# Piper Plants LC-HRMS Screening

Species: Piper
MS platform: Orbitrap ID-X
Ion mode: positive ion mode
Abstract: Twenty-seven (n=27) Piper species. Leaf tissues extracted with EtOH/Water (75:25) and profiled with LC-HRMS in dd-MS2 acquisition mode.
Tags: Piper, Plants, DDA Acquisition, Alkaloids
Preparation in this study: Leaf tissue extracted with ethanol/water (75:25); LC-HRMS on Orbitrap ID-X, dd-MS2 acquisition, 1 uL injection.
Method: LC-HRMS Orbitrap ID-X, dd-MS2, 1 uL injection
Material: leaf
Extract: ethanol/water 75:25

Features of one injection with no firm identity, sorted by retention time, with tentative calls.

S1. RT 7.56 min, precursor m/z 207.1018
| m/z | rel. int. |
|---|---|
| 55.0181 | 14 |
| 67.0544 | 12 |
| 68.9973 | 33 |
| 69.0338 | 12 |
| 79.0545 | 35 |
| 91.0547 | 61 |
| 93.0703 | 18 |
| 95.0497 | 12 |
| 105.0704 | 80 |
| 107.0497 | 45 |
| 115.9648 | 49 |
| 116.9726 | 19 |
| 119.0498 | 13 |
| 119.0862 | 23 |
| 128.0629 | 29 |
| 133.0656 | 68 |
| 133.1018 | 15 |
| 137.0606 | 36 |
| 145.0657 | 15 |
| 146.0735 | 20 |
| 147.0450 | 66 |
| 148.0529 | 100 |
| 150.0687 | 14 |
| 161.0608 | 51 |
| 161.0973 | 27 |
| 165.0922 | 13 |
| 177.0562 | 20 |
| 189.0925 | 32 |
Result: Tentative composition C12H15O3+. Another ion of the same compound would help confirm this.

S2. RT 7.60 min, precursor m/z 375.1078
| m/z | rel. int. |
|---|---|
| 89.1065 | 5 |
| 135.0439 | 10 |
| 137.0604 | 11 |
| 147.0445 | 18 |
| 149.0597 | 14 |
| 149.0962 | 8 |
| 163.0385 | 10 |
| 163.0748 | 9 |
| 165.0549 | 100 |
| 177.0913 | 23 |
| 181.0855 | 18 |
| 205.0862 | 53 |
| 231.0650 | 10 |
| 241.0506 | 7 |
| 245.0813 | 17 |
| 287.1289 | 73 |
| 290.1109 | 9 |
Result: Tentative composition C19H19O8+.
Annotated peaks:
245.0813: C14H13O4+
231.0650: C13H11O4+
205.0862: C12H13O3+
181.0855: C10H13O3+
177.0913: C11H13O2+
165.0549: C9H9O3+
163.0748: C10H11O2+
163.0385: C9H7O3+
149.0962: C10H13O+
149.0597: C9H9O2+
147.0445: C9H7O2+
137.0604: C8H9O2+
135.0439: C8H7O2+

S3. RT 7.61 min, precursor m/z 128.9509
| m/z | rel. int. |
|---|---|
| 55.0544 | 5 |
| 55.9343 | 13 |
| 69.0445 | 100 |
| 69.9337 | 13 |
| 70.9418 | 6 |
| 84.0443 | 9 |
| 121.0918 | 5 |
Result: Tentative composition C2H3Cl2O2+. The call may need more than this one scan. Much of the strong signal is not assigned to this ion.
